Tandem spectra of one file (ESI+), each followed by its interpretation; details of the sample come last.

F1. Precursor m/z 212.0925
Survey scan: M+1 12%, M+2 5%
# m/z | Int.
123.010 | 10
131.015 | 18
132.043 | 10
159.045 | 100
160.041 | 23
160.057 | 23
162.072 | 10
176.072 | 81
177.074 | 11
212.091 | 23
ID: Neutral losses: 2 H2O to 176.072. Ranked ion formulas (unconfirmed): C7H18NO4S+ (score 0.36, explains 47%). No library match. Retention time: 15.4 min. Collision energy 14.5.

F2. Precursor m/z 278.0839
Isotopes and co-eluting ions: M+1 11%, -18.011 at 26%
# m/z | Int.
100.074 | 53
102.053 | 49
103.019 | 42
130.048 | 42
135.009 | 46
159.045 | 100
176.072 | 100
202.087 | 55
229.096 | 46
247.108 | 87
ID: Neutral losses: C6H8O6 to 102.053. By mass alone: 130.048 C5H8NO3+, 102.053 C4H8NO2+. No formula scored well. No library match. Retention time: 15.5 min. Collision energy 20.

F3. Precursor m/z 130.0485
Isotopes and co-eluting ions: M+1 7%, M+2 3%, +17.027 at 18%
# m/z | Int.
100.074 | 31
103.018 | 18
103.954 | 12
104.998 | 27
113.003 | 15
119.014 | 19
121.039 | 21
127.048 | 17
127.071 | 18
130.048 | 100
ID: Ion formula probably C5H8NO3+. Retention time: 15.5 min. Collision energy 8.

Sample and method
Source: Homo sapiens
Instrument: Agilent 6550 QTOF
Sample metadata: material: follicular fluid; method: HILIC positive mode; sample source: Follicular fluid; fertility status: Control
Dataset: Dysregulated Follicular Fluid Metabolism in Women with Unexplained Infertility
